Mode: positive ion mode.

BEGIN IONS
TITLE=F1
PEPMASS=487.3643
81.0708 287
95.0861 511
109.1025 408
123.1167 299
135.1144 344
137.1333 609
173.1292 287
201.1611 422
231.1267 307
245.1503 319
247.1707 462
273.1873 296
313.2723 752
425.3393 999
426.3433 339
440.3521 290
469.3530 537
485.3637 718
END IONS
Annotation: Neutral losses: H2O to 469.3530. By mass alone: 123.1167 C9H15+, 95.0861 C7H11+. No formula scored well. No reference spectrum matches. RT = 472 s

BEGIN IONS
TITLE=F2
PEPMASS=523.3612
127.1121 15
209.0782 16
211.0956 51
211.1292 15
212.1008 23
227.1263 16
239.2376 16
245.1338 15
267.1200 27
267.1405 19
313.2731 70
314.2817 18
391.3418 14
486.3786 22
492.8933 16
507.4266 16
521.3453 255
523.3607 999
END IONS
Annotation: Best ion formula, uncertain: C28H52NaO7+. This ion alone may not settle the call. RT = 484 s

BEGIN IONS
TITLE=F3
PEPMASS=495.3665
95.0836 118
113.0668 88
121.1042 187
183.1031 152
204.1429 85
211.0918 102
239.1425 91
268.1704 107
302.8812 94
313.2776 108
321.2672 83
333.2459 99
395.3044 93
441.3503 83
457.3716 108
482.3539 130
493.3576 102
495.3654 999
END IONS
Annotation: Ion formula C27H52NaO6+; adduct and structure open. This ion alone may not settle the call. RT = 487 s

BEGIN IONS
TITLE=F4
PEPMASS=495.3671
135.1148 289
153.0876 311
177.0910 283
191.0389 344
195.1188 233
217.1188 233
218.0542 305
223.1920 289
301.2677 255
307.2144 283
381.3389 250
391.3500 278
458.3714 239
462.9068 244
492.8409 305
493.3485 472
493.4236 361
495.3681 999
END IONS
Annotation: Best ion formula, uncertain: C27H52NaO6+. This ion alone may not settle the call. RT = 490 s

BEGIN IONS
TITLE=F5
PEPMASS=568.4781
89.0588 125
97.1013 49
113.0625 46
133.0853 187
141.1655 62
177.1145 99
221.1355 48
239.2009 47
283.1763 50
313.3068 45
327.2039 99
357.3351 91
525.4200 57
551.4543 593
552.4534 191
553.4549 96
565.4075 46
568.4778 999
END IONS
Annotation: Best ion formula, uncertain: C30H66NO8+. A better scan would help confirm this. RT = 495 s

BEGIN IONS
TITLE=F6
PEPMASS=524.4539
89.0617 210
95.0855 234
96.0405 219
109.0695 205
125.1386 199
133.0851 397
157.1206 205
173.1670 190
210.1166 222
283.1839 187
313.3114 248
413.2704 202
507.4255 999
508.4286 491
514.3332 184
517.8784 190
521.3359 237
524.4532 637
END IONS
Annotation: Ion formula C28H62NO7+; adduct and structure open. A better scan would help confirm this. Much of the strong signal is not assigned to this ion. RT = 496 s

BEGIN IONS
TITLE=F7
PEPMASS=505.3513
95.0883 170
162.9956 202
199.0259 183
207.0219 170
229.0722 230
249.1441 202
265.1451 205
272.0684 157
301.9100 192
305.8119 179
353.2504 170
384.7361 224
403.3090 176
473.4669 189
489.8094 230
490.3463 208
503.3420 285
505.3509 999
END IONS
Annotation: Best ion formula, uncertain: C30H49O6+. A better scan would help confirm this. Much of the strong signal is not assigned to this ion. RT = 507 s

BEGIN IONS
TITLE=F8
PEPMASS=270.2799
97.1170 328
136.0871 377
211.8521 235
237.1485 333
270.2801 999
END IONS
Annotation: Best ion formula, uncertain: C17H36NO+. A better scan would help confirm this. RT = 508 s

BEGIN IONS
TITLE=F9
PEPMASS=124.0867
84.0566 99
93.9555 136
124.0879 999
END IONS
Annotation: Best ion formula, uncertain: C6H10N3+. A better scan would help confirm this. RT = 520 s

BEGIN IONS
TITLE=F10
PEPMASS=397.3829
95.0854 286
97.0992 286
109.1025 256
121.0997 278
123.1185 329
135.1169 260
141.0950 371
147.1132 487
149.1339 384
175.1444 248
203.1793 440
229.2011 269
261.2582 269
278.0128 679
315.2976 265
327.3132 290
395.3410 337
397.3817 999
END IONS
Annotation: By mass alone: 147.1132 C6H15N2O2+, 135.1169 C10H15+, 95.0854 C7H11+. No formula scored well. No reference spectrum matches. RT = 520 s

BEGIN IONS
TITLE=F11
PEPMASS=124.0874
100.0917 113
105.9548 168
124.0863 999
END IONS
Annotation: Best ion formula, uncertain: C6H10N3+. A better scan would help confirm this. RT = 521 s

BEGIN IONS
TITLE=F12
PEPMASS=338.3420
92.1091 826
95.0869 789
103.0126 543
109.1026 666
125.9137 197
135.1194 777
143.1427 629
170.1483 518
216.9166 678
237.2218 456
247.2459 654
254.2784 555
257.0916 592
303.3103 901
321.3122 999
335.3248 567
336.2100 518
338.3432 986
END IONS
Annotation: Best ion formula, uncertain: C22H44NO+. A better scan would help confirm this. RT = 523 s

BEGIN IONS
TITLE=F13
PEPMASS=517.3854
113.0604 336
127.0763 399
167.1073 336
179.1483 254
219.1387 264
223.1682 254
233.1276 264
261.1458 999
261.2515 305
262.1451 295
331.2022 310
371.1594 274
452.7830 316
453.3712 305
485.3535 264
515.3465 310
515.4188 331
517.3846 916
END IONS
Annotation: By mass alone: 167.1073 C10H15O2+, 113.0604 C6H9O2+. No formula scored well. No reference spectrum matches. RT = 532 s

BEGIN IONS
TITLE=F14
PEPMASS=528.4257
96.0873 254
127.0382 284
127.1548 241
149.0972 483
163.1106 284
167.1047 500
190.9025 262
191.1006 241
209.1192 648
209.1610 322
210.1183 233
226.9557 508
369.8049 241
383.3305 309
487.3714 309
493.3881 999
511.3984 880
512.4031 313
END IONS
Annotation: Neutral losses: NH3 to 511.3984, H2O + NH3 to 493.3881. No formula scored well. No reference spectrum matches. RT = 532 s

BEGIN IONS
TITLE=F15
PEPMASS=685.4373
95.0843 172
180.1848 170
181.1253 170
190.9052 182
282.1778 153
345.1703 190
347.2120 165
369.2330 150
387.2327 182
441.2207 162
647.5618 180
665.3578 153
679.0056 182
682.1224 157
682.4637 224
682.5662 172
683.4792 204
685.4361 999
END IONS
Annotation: Best ion formula, uncertain: C42H63NaO4P+. This ion alone may not settle the call. RT = 543 s

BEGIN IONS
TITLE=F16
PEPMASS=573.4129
115.1114 63 C7H15O+
151.1186 65
175.1317 60
317.1720 999 C17H26NaO4+
318.1757 205
319.1898 107 C19H27O4+
320.1786 73
389.1878 72
389.7034 69
441.3038 67
441.3706 66 C28H50NaO2+
493.3081 67
499.9756 63
523.9531 61
527.9994 67
553.4431 110
571.4326 147
573.4113 946 C33H58NaO6+ precursor
END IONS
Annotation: Best ion formula, uncertain: C33H58NaO6+. RT = 548 s

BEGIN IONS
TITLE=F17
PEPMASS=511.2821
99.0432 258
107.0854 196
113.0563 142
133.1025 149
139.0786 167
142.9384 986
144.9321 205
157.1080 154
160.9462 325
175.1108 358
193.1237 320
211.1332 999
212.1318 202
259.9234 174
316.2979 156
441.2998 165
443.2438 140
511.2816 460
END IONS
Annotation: By mass alone: 157.1080 C6H13N4O+, 107.0854 C8H11+. No formula scored well. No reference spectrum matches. RT = 550 s

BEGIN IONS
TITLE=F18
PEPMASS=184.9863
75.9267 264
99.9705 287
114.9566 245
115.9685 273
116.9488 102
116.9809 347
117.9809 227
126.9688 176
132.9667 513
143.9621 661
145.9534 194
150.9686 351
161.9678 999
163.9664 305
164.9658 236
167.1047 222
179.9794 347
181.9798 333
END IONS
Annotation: Reads as inorganic or metal-containing ion. RT = 567 s

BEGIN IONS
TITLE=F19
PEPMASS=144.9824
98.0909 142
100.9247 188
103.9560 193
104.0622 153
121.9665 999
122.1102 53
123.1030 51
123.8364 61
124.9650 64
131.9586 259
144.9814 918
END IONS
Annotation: Reads as iron adduct ion (FeC3H7NO2+). RT = 569 s

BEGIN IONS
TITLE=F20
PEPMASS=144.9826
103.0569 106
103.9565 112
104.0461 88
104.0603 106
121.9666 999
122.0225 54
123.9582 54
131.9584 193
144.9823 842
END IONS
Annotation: Reads as inorganic or metal-containing ion. RT = 572 s

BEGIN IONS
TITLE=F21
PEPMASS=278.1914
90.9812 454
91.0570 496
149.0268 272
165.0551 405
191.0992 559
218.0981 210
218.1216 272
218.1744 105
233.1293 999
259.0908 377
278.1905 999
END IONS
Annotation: Best ion formula, uncertain: C20H24N+. A better scan would help confirm this. Much of the strong signal is not assigned to this ion. RT = 573 s

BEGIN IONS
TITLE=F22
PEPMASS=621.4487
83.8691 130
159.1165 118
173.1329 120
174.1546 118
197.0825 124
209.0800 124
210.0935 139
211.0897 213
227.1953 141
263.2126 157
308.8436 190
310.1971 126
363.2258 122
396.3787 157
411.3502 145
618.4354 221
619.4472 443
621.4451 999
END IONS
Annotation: Best ion formula, uncertain: C38H62NaO5+. This ion alone may not settle the call. Much of the strong signal is not assigned to this ion. RT = 575 s

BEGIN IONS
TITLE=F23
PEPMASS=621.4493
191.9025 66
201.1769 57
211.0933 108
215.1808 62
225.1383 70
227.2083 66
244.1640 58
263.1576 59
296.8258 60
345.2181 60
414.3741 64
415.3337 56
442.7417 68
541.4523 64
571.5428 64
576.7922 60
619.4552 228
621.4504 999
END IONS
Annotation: Best ion formula, uncertain: C38H62NaO5+. This ion alone may not settle the call. RT = 576 s

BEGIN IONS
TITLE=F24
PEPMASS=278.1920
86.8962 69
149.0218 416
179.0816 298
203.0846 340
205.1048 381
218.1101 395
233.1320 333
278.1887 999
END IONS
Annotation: Best ion formula, uncertain: C20H24N+. A better scan would help confirm this. RT = 578 s

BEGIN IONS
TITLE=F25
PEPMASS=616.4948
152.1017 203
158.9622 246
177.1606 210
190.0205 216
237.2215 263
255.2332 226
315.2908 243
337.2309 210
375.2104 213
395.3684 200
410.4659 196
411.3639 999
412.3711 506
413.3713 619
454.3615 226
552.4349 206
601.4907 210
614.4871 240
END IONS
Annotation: Best ion formula, uncertain: C38H66NO5+. RT = 580 s

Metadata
Organism or sample type: Homo sapiens
Acquired on: maXis
Clinical group: healthy
Method: C18 reverse phase, ESI positive, maXis
Extract: ethanol-water (1:1)
Material: skin swab
Dataset: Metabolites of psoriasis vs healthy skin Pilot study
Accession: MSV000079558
